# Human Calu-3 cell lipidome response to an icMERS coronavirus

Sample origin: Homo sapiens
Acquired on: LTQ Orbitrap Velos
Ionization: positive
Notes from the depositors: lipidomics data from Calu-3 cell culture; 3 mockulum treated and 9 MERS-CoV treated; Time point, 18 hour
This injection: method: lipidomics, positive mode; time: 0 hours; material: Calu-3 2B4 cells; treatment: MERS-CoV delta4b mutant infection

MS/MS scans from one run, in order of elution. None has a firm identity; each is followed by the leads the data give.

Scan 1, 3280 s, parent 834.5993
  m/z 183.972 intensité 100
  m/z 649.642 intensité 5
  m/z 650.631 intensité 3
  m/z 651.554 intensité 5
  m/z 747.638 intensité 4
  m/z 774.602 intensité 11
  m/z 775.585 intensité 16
Best ion formula, uncertain: C48H85NO8P+. A better scan would help confirm this. Much of the strong signal is not assigned to this ion.

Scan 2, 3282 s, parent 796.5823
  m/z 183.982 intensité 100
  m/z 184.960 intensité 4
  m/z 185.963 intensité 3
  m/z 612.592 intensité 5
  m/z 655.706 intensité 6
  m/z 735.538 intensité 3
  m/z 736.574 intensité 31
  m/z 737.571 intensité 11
Best ion formula, uncertain: C45H83NO8P+. A better scan would help confirm this. Much of the strong signal is not assigned to this ion.

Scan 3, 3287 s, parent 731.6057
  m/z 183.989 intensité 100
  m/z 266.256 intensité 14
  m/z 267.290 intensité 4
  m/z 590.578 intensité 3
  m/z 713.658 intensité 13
Composition C41H84N2O6P+; not identified further. A better scan would help confirm this.

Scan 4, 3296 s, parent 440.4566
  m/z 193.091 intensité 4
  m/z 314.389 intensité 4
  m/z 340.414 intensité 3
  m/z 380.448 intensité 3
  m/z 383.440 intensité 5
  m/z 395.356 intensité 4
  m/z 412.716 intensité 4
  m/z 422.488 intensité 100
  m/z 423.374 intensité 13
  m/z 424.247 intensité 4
Best ion formula, uncertain: C27H58N3O+. A better scan would help confirm this. Much of the strong signal is not assigned to this ion.

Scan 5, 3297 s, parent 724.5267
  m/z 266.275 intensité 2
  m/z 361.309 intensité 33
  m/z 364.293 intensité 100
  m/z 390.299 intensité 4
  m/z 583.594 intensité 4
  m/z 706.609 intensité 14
Best ion formula, uncertain: C41H75NO7P+. A better scan would help confirm this. Much of the strong signal is not assigned to this ion.

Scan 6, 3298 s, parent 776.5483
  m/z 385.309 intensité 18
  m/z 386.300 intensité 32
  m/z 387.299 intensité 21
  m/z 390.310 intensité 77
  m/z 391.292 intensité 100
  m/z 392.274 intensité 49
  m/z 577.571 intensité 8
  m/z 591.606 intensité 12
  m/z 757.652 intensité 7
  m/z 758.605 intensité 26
Best ion formula, uncertain: C45H77NO7P+. What was isolated is the M+2 isotope of that ion.

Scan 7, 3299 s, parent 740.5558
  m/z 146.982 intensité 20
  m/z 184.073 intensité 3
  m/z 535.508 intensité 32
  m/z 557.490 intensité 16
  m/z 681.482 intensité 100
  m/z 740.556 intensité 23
A weak lead: PC O-32:1, C40H80NO7P, [M+Na]+.
Peaks:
146.982: C2H5NaO4P+
681.482: C37H71NaO7P+
740.556: C40H80NNaO7P+ precursor

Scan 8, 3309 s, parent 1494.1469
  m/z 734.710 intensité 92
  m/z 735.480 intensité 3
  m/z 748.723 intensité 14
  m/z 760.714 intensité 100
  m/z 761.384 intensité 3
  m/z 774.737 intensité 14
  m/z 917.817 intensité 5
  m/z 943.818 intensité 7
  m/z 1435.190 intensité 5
Best ion formula, uncertain: C80H164N2NaO16P2+. This ion alone may not settle the call. Much of the strong signal is not assigned to this ion.

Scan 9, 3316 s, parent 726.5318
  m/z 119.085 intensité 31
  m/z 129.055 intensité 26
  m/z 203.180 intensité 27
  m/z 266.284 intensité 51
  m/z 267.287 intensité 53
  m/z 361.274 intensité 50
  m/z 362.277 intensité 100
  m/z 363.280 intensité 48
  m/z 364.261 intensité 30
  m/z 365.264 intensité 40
Best ion formula, uncertain: C41H75NO7P+. What was isolated is the M+2 isotope of that ion.

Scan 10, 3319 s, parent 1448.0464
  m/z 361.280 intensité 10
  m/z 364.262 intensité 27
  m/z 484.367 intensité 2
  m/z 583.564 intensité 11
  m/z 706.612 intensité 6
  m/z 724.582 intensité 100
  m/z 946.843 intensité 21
Composition C82H149N2O14P2+; not identified further. This ion alone may not settle the call. Much of the strong signal is not assigned to this ion.

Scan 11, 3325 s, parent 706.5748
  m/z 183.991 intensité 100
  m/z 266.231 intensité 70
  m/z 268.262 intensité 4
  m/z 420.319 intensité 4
Best ion formula, uncertain: C39H81NO7P+. A better scan would help confirm this.

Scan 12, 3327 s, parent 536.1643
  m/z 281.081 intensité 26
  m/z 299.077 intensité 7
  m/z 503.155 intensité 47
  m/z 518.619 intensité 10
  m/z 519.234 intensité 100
Reads as siloxane background ion. A better scan would help confirm this.

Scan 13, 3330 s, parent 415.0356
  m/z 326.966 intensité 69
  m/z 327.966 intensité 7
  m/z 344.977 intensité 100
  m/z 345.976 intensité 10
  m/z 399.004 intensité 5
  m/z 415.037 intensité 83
Reads as inorganic or metal-containing ion.

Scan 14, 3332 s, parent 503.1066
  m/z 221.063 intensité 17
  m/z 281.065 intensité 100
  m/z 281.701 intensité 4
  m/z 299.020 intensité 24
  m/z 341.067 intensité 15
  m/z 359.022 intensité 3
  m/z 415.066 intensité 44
Reads as siloxane background ion. A better scan would help confirm this.

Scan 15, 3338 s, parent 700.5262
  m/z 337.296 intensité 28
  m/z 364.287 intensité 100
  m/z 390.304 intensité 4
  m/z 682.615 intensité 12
Best ion formula, uncertain: C39H75NO7P+. A better scan would help confirm this.

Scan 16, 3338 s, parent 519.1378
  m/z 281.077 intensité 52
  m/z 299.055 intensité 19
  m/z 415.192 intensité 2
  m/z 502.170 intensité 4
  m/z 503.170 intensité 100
Reads as siloxane background ion. A better scan would help confirm this.

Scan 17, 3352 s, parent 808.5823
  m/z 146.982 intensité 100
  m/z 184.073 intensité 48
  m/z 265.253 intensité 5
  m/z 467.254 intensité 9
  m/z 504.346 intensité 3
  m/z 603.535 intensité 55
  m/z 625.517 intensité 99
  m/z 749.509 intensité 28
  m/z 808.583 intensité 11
A weak lead: PC 36:2, C44H84NO8P, [M+Na]+. A better scan would help confirm this.
Peaks:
146.982: C2H5NaO4P+
265.253: C18H33O+
467.254: C23H41NaO6P+
749.509: C41H75NaO8P+
808.583: C44H84NNaO8P+ precursor

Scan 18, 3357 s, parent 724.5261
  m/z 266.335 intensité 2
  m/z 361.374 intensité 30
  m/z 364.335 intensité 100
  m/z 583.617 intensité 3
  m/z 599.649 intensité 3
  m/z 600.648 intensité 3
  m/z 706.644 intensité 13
Best ion formula, uncertain: C41H75NO7P+. A better scan would help confirm this.

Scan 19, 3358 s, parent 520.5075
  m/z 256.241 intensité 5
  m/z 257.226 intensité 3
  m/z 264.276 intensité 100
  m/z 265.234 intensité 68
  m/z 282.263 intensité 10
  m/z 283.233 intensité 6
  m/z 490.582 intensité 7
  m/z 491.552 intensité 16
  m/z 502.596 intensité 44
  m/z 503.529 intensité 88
Best ion formula, uncertain: C34H66NO2+. A better scan would help confirm this. Much of the strong signal is not assigned to this ion.

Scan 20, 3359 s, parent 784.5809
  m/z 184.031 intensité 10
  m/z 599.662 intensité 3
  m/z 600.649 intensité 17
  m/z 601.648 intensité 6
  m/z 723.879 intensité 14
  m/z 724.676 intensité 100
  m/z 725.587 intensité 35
Best ion formula, uncertain: C44H83NO8P+. A better scan would help confirm this. Much of the strong signal is not assigned to this ion.

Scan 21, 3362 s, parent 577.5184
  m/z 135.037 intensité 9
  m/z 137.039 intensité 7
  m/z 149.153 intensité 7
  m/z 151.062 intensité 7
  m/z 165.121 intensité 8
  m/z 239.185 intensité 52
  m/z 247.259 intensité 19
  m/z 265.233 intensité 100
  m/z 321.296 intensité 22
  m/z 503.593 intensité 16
Composition C37H69O4+; not identified further. A better scan would help confirm this. Much of the strong signal is not assigned to this ion.

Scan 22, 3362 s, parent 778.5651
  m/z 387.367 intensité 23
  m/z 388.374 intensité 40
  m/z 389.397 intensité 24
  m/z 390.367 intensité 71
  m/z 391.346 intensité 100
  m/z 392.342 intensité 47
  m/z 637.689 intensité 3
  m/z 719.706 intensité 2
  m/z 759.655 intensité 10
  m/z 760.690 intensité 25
Best ion formula, uncertain: C45H79NO7P+. What was isolated is the M+2 isotope of that ion.

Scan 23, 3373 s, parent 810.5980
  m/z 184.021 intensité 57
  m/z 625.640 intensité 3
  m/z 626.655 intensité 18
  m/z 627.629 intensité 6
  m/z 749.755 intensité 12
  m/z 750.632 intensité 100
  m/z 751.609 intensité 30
Composition C46H85NO8P+; not identified further. A better scan would help confirm this. Much of the strong signal is not assigned to this ion.

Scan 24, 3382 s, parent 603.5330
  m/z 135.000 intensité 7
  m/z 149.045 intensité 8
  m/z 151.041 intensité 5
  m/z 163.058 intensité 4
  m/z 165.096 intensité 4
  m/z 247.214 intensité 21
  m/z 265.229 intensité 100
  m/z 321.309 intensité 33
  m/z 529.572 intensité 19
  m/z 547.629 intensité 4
Composition C39H71O4+; not identified further. A better scan would help confirm this. Much of the strong signal is not assigned to this ion.

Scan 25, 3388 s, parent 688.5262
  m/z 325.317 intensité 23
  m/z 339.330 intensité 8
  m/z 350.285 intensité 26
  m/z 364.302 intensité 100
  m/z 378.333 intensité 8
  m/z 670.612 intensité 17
Composition C38H75NO7P+; not identified further. A better scan would help confirm this.

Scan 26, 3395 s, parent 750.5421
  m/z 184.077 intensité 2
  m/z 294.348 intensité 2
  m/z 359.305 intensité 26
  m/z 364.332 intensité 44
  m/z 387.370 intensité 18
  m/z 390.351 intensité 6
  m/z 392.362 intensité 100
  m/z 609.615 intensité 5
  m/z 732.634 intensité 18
Composition C43H77NO7P+; not identified further. A better scan would help confirm this.

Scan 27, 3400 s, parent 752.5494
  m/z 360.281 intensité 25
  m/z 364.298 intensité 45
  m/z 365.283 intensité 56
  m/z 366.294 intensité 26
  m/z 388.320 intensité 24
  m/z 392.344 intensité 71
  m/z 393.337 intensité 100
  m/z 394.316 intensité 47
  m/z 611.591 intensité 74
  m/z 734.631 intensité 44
Best ion formula, uncertain: C43H77NO7P+. What was isolated is the M+2 isotope of that ion.

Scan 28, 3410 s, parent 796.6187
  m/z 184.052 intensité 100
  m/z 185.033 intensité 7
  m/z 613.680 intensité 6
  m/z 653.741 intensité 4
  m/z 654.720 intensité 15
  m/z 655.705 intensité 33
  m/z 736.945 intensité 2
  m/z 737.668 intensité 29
Best ion formula, uncertain: C46H87NO7P+. A better scan would help confirm this.

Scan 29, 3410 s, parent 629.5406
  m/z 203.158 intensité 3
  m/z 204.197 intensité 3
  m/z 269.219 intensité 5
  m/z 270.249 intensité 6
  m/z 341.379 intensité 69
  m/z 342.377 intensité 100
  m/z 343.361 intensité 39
Best ion formula, uncertain: C41H71O4+. What was isolated is the M+2 isotope of that ion.

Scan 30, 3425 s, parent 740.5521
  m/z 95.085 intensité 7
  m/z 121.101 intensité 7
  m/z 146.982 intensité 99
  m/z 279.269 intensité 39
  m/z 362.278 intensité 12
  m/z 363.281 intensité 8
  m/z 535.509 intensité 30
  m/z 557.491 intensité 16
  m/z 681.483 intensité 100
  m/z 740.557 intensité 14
Ion C40H80NNaO7P+, likely [M+Na]+ of C40H80NO7P; structure open.
Peaks:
95.085: C7H11+
121.101: C9H13+
146.982: C2H5NaO4P+
279.269: C19H35O+
535.509: C35H67O3+
681.483: C37H71NaO7P+
740.557: C40H80NNaO7P+ precursor

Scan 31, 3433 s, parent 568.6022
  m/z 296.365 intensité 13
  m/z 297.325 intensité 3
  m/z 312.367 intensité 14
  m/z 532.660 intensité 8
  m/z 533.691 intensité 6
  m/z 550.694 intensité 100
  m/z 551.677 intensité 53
Composition C37H78NO2+; not identified further. A better scan would help confirm this.

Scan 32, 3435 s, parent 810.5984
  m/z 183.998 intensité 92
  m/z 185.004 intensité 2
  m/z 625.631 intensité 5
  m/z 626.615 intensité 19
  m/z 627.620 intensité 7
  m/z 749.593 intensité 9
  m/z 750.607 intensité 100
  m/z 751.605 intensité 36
Best ion formula, uncertain: C46H85NO8P+.

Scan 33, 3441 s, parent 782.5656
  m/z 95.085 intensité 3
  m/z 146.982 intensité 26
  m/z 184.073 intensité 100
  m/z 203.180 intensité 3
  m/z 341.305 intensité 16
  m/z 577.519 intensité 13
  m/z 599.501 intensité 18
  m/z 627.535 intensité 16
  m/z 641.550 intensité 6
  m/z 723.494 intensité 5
Best ion formula, uncertain: C42H82NNaO8P+.
Peaks:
146.982: C2H5NaO4P+
341.305: C21H41O3+
641.550: C40H74NaO4+
723.494: C39H73NaO8P+

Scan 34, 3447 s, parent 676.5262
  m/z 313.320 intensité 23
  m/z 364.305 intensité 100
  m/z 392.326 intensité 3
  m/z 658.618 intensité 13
Composition C37H75NO7P+; not identified further. A better scan would help confirm this.
